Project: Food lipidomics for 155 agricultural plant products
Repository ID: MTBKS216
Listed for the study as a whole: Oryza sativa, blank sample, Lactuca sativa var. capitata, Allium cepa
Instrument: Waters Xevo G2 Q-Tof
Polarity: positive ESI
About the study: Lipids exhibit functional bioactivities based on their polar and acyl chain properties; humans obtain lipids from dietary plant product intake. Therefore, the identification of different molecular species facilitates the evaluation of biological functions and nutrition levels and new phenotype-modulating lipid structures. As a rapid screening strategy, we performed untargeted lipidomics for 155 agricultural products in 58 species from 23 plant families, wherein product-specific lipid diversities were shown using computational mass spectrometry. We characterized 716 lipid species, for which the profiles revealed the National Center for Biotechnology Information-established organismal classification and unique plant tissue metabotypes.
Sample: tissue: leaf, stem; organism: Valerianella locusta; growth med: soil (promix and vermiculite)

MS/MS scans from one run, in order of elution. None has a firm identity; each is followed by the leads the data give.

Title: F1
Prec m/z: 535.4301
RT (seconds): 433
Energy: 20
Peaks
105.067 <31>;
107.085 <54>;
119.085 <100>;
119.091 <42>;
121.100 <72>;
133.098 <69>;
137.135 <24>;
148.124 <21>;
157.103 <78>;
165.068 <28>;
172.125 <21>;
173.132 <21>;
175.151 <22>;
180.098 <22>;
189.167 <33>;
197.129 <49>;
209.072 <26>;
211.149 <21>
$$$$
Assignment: Best ion formula, uncertain: C40H55+. A better scan would help confirm this. Some main peaks are unassigned, so the spectrum may be mixed.

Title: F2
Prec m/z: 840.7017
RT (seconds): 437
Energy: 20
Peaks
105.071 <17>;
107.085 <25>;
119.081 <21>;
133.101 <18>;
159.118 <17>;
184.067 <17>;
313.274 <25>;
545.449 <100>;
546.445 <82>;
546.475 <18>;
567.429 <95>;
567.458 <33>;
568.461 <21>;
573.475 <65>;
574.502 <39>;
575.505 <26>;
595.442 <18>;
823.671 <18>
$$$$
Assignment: Best ion formula, uncertain: C53H94NO6+. Estimated probability 0.74.
Fragment ions: 105.071 = C8H9+; 107.085 = C8H11+; 133.101 = C10H13+; 159.118 = C12H15+; 313.274 = C19H37O3+; 546.475 = C31H64NO6+; 567.429 = C36H57NO4+•; 567.458 = C34H63O6+; 568.461 = C33H62NO6+; 573.475 = C36H63NO4+•; 574.502 = C33H68NO6+; 575.505 = C37H67O4+

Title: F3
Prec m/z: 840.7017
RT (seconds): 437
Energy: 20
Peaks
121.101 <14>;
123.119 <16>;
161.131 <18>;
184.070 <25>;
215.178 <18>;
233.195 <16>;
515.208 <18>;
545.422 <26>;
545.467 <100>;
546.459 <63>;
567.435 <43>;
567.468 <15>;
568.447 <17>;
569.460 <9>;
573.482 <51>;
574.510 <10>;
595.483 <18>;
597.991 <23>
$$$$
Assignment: Composition C53H94NO6+; not identified further. A better scan would help confirm this.

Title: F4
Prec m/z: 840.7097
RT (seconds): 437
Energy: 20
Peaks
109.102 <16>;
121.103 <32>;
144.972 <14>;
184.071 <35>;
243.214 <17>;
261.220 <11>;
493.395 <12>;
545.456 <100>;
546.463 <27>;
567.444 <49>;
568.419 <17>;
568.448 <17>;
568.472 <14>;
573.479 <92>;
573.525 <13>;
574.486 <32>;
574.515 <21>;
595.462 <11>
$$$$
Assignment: Fragments with one fitting formula: 109.102 C8H13+. No confident formula. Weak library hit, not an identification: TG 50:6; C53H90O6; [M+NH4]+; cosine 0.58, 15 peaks.

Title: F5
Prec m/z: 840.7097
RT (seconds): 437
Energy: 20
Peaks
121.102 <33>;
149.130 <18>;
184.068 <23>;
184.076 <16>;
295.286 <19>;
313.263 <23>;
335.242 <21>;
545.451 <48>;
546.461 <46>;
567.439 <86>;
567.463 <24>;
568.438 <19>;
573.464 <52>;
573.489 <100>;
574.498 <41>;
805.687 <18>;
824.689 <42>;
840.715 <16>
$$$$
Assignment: Best ion formula, uncertain: C53H94NO6+. Estimated probability 0.86.
Fragment ions: 184.076 = C12H10NO+; 335.242 = C17H35O6+; 546.461 = C35H62O4+•; 567.439 = C37H59O4+; 567.463 = C34H63O6+; 568.438 = C36H58NO4+; 573.489 = C37H65O4+; 574.498 = C37H66O4+•; 824.689 = C53H92O6+•; 840.715 = C53H94NO6+ precursor

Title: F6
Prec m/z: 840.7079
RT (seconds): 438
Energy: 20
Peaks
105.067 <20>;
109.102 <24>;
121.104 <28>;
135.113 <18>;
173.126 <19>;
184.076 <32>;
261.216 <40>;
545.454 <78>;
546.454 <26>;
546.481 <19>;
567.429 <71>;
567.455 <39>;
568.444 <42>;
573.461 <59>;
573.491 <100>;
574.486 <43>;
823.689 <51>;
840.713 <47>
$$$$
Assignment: Fragments with one fitting formula: 109.102 C8H13+. No confident formula. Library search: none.

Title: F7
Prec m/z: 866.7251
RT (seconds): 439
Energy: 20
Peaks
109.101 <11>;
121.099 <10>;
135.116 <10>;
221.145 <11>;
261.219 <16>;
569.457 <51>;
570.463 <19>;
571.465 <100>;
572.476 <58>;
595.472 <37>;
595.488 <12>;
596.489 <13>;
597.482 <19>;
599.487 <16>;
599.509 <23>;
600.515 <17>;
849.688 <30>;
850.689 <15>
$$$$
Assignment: Composition C55H96NO6+; not identified further. Estimated probability 0.92.
Fragment ions: 109.101 = C8H13+; 569.457 = C37H61O4+; 572.476 = C37H64O4+•; 595.472 = C39H63O4+; 596.489 = C35H66NO6+; 599.487 = C38H65NO4+•; 600.515 = C39H68O4+•

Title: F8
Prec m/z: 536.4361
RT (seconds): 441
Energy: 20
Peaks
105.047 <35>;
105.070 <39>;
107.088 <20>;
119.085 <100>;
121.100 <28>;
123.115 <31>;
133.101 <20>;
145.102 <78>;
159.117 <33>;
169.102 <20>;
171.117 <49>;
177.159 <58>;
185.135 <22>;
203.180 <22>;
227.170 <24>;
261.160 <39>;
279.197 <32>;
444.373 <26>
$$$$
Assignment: Best ion formula, uncertain: C40H55+. The selected precursor is its M+1 isotope peak.

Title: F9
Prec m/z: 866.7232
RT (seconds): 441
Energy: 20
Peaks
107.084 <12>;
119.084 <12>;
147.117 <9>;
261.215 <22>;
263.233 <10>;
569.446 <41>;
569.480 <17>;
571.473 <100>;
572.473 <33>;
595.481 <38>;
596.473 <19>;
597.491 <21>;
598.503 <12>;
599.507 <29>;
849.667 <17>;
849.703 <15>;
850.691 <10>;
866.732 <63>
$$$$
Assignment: Neutral losses: NH3 to 849.703. Fragments with one fitting formula: 147.117 C11H15+. No confident formula. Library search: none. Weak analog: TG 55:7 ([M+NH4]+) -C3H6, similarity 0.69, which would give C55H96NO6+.

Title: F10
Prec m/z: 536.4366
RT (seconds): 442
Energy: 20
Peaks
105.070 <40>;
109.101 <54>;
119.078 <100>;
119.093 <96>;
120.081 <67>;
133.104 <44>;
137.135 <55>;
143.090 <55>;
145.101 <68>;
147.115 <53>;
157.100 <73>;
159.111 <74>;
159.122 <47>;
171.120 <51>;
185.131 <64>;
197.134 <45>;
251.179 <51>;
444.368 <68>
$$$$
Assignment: Fragments with one fitting formula: 145.101 C11H13+, 120.081 C8H10N+, 105.070 C8H9+. No confident formula. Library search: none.

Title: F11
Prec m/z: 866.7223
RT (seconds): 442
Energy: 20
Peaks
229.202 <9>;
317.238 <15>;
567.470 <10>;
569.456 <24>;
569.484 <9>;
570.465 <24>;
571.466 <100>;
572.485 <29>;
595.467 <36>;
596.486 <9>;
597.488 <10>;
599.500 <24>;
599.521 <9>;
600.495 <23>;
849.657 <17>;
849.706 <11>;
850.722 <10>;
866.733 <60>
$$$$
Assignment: Composition C55H96NO6+; not identified further.

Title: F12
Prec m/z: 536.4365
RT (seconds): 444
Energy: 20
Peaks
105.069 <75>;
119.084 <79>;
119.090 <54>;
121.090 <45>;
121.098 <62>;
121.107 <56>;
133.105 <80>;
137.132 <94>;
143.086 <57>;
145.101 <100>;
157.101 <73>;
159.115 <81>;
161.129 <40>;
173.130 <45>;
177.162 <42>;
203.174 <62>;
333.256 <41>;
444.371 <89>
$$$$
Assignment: Best ion formula, uncertain: C40H55+. The selected precursor is its M+1 isotope peak.

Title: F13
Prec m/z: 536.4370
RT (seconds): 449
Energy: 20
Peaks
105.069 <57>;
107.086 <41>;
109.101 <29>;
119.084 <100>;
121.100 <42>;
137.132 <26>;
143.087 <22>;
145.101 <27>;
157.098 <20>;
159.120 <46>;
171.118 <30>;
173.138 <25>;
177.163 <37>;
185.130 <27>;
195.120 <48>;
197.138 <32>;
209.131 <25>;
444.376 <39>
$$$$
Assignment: Fragments with one fitting formula: 171.118 C13H15+, 145.101 C11H13+, 143.087 C11H11+, 137.132 C10H17+, 109.101 C8H13+, 107.086 C8H11+. No confident formula. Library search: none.

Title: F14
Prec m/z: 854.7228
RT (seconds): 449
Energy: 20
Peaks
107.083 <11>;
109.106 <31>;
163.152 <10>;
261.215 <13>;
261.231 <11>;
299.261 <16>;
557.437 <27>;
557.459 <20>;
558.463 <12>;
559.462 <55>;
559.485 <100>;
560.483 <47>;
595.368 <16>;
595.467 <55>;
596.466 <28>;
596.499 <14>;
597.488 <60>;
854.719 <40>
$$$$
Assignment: Best ion formula, uncertain: C54H96NO6+. Estimated probability 0.84.
Fragment ions: 299.261 = C21H33N+•; 557.459 = C36H61O4+; 558.463 = C36H62O4+•; 559.462 = C35H61NO4+•; 560.483 = C36H64O4+•; 596.466 = C38H62NO4+; 597.488 = C39H65O4+; 854.719 = C54H96NO6+ precursor

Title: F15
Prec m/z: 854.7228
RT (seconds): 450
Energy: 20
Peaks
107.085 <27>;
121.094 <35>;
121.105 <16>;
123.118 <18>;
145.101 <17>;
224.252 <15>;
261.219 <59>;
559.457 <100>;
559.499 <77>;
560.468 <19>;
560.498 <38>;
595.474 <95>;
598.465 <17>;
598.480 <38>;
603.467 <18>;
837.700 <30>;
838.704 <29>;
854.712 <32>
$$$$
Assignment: Best ion formula, uncertain: C54H96NO6+. Likely class: Glycerolipids. Estimated probability 0.88.
Fragment ions: 107.085 = C8H11+; 123.118 = C9H15+; 145.101 = C11H13+; 559.457 = C35H61NO4+•; 559.499 = C36H65NO3+•; 560.468 = C35H62NO4+; 595.474 = C39H63O4+; 598.480 = C38H64NO4+; 837.700 = C54H93O6+ (NH3 lost); 838.704 = C54H94O6+•

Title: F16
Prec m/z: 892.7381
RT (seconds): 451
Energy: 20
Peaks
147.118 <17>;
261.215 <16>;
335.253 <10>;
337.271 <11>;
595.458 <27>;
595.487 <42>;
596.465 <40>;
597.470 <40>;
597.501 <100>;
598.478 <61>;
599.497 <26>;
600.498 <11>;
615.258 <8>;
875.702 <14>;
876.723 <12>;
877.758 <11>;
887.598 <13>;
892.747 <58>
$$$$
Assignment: Fragments with one fitting formula: 147.118 C11H15+. No confident formula. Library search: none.

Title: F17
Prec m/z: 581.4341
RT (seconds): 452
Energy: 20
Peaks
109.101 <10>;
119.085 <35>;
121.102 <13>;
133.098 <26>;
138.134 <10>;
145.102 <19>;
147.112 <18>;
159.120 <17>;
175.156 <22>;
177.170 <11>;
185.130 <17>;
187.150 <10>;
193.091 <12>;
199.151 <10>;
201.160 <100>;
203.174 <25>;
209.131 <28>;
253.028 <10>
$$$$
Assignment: Best ion formula, uncertain: C41H57O2+. Some main peaks are unassigned, so the spectrum may be mixed.

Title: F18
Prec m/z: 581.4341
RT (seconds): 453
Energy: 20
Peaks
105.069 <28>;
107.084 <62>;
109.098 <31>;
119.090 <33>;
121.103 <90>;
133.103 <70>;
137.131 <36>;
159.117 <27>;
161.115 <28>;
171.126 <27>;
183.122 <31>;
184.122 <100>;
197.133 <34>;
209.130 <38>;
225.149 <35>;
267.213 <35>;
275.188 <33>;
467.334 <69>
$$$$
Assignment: Best ion formula, uncertain: C41H57O2+. A better scan would help confirm this. Some main peaks are unassigned, so the spectrum may be mixed.

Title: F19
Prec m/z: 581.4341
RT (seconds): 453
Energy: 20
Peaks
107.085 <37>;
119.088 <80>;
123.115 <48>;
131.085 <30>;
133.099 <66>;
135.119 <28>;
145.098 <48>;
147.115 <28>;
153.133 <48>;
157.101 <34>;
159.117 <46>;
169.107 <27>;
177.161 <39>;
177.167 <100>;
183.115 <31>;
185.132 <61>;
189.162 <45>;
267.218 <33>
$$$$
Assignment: Best ion formula, uncertain: C41H57O2+. Some main peaks are unassigned, so the spectrum may be mixed.

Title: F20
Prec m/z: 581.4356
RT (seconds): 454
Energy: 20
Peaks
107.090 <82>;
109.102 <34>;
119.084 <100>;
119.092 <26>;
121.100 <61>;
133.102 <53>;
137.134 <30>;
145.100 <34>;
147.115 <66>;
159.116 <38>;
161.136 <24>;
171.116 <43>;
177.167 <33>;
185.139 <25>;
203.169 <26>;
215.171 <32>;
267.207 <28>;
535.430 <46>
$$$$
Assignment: Best ion formula, uncertain: C41H57O2+. A better scan would help confirm this. Some main peaks are unassigned, so the spectrum may be mixed.

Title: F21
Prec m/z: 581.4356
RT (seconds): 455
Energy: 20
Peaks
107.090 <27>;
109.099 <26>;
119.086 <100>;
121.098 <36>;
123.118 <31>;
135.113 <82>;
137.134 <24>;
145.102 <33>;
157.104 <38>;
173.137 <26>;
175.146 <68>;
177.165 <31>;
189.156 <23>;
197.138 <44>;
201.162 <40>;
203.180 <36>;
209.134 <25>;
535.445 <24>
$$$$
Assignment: Best ion formula, uncertain: C41H57O2+. A better scan would help confirm this. Some main peaks are unassigned, so the spectrum may be mixed.

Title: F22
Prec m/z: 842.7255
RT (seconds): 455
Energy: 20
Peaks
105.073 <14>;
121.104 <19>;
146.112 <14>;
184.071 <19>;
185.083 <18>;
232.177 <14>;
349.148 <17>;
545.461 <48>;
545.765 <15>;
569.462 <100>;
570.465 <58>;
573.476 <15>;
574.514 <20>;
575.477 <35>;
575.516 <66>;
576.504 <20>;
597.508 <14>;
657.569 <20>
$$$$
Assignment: Best ion formula, uncertain: C53H96NO6+. Estimated probability 0.75.
Fragment ions: 185.083 = C12H11NO+•; 545.461 = C35H61O4+; 570.465 = C37H62O4+•; 573.476 = C36H63NO4+•; 597.508 = C36H69O6+; 657.569 = C42H75NO4+•

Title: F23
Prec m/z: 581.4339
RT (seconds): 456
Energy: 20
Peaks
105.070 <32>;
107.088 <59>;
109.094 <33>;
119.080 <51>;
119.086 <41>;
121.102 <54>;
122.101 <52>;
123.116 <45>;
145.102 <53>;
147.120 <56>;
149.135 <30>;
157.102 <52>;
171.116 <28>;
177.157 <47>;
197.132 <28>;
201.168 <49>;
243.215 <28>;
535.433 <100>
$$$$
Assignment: Best ion formula, uncertain: C41H57O2+. A better scan would help confirm this. Some main peaks are unassigned, so the spectrum may be mixed.

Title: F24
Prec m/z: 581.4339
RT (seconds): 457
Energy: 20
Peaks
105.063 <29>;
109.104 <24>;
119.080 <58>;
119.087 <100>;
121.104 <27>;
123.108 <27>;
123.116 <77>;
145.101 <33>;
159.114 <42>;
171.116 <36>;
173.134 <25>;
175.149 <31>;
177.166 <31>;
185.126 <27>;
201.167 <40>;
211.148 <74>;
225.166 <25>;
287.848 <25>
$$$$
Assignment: Best ion formula, uncertain: C41H57O2+. Some main peaks are unassigned, so the spectrum may be mixed.

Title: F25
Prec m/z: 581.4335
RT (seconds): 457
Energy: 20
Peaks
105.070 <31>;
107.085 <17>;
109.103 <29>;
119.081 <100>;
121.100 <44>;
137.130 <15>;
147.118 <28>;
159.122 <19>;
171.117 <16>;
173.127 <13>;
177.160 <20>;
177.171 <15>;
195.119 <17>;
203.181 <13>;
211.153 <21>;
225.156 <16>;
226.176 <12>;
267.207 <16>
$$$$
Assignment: Best ion formula, uncertain: C41H57O2+. A better scan would help confirm this. Some main peaks are unassigned, so the spectrum may be mixed.
